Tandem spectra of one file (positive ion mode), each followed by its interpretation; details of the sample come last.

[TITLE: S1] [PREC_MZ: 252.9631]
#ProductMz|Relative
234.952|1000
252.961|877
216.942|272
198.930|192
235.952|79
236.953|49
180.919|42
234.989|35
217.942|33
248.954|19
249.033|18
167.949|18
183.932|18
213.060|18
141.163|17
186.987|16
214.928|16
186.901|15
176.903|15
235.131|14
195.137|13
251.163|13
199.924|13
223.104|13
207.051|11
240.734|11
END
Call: Reads as inorganic or metal-containing ion. Retention time: 2.5 min.

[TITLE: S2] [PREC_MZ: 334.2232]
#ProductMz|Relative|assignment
334.222|1000|C16H32NO6+ precursor
215.128|792|C11H19O4+
160.133|111|C8H18NO2+
216.133|105|
173.129|35|
175.073|26|
125.095|25|
296.923|20|
171.103|14|
205.957|11|
215.189|10|
297.900|10|
314.928|10|
201.127|10|
176.076|9|
247.167|9|
316.186|9|
298.880|9|
332.207|9|
149.055|9|
160.079|8|
298.197|8|
299.901|8|
312.134|8|
END
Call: Ion formula probably C16H32NO6+. Retention time: 2.6 min.
Ranked candidates for C16H32NO6 [M]+: C[N+](CCO)(CCO)CCOC(=O)CCCCCCCC(=O)O (in silico) 15%; not listed 85%

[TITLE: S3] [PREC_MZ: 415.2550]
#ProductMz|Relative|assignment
415.251|1000|C18H39O10+ precursor
133.086|481|C6H13O3+ from *CCOCCOCCO
177.111|359|C8H17O4+ from *CCOCCOCCOCCO
89.059|244|C4H9O2+ from *CCOCCO
371.224|128|C16H35O9+ (C2H4O lost)
283.174|123|C12H27O7+ from *OCCOCCOCCOCCOCCOCCO
368.873|81|
398.863|79|
350.870|73|
413.204|66|
265.167|66|C12H25O6+ from *CCOCCOCCOCCOCCOCCO
368.130|60|
327.205|51|C14H31O8+ from *OCCOCCOCCOCCOCCOCCOCCO
364.280|51|
389.818|50|
361.832|49|
134.088|45|
412.262|43|
133.064|43|C9H9O+
178.117|41|
407.866|41|
99.044|39|C5H7O2+
357.183|39|
353.829|37|
342.856|36|
367.883|36|
195.129|34|
221.139|34|C10H21O5+ from *CCOCCOCCOCCOCCO
END
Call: [M+H]+ of C18H38O10, probably Nonaethylene glycol, OCCOCCOCCOCCOCCOCCOCCOCCOCCO. Class: Organooxygen compounds. Retention time: 2.6 min.
Ranked candidates for C18H38O10 [M+H]+: Nonaethylene glycol, OCCOCCOCCOCCOCCOCCOCCOCCOCCO 82%; OCCOCCOCCOCC(COCCO)COCCOCCOCCO 6%; not listed 12%

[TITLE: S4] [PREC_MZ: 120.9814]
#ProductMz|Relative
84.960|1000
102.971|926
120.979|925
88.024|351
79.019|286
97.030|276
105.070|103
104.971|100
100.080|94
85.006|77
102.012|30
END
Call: Reads as inorganic or metal-containing ion. A better scan would help confirm this. Retention time: 2.6 min.

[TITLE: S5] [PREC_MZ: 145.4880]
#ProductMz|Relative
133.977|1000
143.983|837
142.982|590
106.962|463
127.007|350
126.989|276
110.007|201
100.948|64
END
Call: Reads as inorganic or metal-containing ion. Retention time: 2.9 min.

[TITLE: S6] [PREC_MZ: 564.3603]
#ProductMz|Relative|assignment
564.359|1000|C24H54NO13+ precursor
547.331|440|C24H51O13+ (NH3 lost)
133.087|178|C6H13O3+ from *CCOCCOCCO
548.336|122|
177.114|117|C8H17O4+ from *CCOCCOCCOCCO
283.182|44|
549.335|42|
503.293|32|
265.163|30|C12H25O6+ from *CCOCCOCCOCCOCCOCCO
89.059|29|C4H9O2+ from *CCOCCO
283.153|28|C15H23O5+
371.227|27|C16H35O9+ from *OCCOCCOCCOCCOCCOCCOCCOCCO
221.145|25|
562.016|24|
336.382|22|
562.289|22|
131.073|21|
441.275|20|
510.020|19|
134.091|18|
332.383|17|
544.793|17|
537.790|17|
349.913|17|
526.772|17|
451.028|16|
467.839|16|
505.137|16|
END
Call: [M+NH4]+ of C24H50O13, probably dodecaethylene glycol, OCCOCCOCCOCCOCCOCCOCCOCCOCCOCCOCCOCCO. Class: Organooxygen compounds. Retention time: 2.9 min.
Ranked candidates for C24H50O13 [M+NH4]+: dodecaethylene glycol, OCCOCCOCCOCCOCCOCCOCCOCCOCCOCCOCCOCCO 79%; not listed 21%

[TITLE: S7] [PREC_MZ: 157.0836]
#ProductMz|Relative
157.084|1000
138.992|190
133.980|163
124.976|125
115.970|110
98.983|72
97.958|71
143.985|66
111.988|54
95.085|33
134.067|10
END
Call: Reads as inorganic or metal-containing ion. A better scan would help confirm this. Retention time: 2.9 min.

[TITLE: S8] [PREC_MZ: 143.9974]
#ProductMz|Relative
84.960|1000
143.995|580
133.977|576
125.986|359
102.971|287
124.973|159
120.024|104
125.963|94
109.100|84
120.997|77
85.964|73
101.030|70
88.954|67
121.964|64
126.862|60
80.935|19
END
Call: Reads as inorganic or metal-containing ion. Retention time: 2.9 min.

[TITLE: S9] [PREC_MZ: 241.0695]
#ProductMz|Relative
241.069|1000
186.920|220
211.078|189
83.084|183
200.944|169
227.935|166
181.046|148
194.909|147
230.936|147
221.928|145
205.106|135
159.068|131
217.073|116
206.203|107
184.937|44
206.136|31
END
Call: Ion formula probably C9H14NaO6+. Retention time: 2.9 min.

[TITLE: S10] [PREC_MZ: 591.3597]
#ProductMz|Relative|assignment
591.359|1000|C26H55O14+ precursor
133.085|695|C6H13O3+ from *CCOCCOCCO
177.112|636|C8H17O4+ from *CCOCCOCCOCCO
89.060|280|C4H9O2+ from *CCOCCO
353.220|107|C16H33O8+ from *CCOCCOCCOCCOCCOCCOCCOCCO
239.149|103|C10H23O6+ from *OCCOCCOCCOCCOCCO
353.245|99|
87.042|85|
221.137|83|C10H21O5+ from *CCOCCOCCOCCOCCO
371.225|82|C16H35O9+ from *OCCOCCOCCOCCOCCOCCOCCOCCO
134.089|75|
438.875|75|
503.301|72|C22H47O12+ from *OCCOCCOCCOCCOCCOCCOCCOCCOCCOCCOCCO
397.242|67|C18H37O9+ from *CCOCCOCCOCCOCCOCCOCCOCCOCCO
263.140|65|
446.073|60|
284.181|59|
354.218|57|
178.122|55|
175.098|54|C8H15O4+
531.884|54|
203.134|52|
485.292|52|C22H45O11+ from *CCOCCOCCOCCOCCOCCOCCOCCOCCOCCOCCO
418.330|51|
245.082|49|C14H13O4+
252.840|49|
195.121|49|
548.328|48|
END
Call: [M+H]+ of C26H54O14, probably HO-PEG13-OH, OCCOCCOCCOCCOCCOCCOCCOCCOCCOCCOCCOCCOCCO. Class: Organooxygen compounds. Retention time: 3.0 min.
Ranked candidates for C26H54O14 [M+H]+: HO-PEG13-OH, OCCOCCOCCOCCOCCOCCOCCOCCOCCOCCOCCOCCOCCO 86%; not listed 14%

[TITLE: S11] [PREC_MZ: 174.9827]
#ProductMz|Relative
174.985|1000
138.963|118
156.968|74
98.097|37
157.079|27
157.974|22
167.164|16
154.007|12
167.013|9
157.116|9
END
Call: Reads as inorganic or metal-containing ion. A better scan would help confirm this. Retention time: 3.0 min.

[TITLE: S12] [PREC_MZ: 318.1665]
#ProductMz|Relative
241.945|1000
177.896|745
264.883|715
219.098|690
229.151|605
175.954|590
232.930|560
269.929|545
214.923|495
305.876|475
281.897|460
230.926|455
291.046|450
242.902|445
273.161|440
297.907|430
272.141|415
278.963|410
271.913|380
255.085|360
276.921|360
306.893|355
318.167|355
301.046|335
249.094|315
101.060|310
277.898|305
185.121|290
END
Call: Ion formula probably C16H25NNaO4+. This ion alone may not settle the call. Much of the strong signal is not assigned to this ion. Retention time: 3.0 min.

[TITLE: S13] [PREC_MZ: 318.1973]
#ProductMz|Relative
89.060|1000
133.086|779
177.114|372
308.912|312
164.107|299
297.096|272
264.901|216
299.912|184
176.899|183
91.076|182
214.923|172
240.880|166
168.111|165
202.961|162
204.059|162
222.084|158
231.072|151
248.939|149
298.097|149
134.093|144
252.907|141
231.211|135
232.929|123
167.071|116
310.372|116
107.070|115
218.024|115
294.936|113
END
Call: Fragments with one fitting formula: 107.070 C4H11O3+, 91.076 C4H11O2+, 89.060 C4H9O2+. Possible markers: 89.060 (polyethylene glycol unit). Formula: undetermined. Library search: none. Retention time: 3.0 min.

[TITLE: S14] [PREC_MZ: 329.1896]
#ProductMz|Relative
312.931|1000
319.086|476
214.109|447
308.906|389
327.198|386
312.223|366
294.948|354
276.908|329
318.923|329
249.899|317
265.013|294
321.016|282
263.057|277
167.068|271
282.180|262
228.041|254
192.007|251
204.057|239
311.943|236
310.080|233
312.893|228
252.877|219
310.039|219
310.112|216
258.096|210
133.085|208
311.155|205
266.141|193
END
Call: Ion formula probably C19H25N2O3+. A better scan would help confirm this. Much of the strong signal is not assigned to this ion. Retention time: 3.1 min.

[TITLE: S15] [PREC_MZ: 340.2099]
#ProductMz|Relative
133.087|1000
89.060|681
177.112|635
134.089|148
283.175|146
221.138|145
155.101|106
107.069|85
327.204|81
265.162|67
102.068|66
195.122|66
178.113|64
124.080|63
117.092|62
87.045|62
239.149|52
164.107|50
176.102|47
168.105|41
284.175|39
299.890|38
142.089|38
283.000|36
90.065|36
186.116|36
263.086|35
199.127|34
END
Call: Fragments with one fitting formula: 107.069 C4H11O3+, 89.060 C4H9O2+, 87.045 C4H7O2+. Possible markers: 89.060 (polyethylene glycol unit). Ranked ion formulas (unconfirmed): C18H30NO5+ (74% of fragment height). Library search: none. Retention time: 3.1 min.

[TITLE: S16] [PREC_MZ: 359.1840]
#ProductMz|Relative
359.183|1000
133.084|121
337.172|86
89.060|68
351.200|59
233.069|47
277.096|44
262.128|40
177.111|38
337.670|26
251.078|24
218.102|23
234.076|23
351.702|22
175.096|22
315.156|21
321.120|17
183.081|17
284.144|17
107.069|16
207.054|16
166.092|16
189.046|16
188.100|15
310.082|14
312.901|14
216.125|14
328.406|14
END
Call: Fragments with one fitting formula: 107.069 C4H11O3+, 89.060 C4H9O2+. Possible markers: 89.060 (polyethylene glycol unit). Formula: undetermined. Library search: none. Retention time: 3.1 min.

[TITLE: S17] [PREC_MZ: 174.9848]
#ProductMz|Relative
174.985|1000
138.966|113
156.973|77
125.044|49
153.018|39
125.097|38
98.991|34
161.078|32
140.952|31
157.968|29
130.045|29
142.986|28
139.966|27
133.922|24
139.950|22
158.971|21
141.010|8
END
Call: Reads as inorganic or metal-containing ion. A better scan would help confirm this. Retention time: 3.1 min.

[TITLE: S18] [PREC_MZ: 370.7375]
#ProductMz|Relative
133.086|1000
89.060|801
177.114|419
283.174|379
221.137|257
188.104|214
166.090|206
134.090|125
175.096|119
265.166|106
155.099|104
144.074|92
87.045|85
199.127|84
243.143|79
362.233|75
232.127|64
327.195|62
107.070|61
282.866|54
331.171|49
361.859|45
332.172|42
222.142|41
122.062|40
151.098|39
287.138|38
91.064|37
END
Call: Fragments with one fitting formula: 89.060 C4H9O2+, 87.045 C4H7O2+. Possible markers: 89.060 (polyethylene glycol unit). Formula: undetermined. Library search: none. Retention time: 3.2 min.

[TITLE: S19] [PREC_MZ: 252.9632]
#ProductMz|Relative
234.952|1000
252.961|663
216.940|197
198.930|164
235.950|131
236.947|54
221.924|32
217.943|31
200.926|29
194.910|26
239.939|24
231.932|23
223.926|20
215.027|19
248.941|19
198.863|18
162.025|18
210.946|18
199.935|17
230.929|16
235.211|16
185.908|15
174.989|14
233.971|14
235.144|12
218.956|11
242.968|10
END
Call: Reads as inorganic or metal-containing ion. Retention time: 3.2 min.

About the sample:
Species: Homo sapiens
Acquired on: maXis
Extract: ethanol-water 1:1
Material: facial skin swab
Method: C18 reverse phase, ESI positive, maXis
Clinical group: healthy
Data set: Shiseido skin samples
Keywords: skin, beauty products
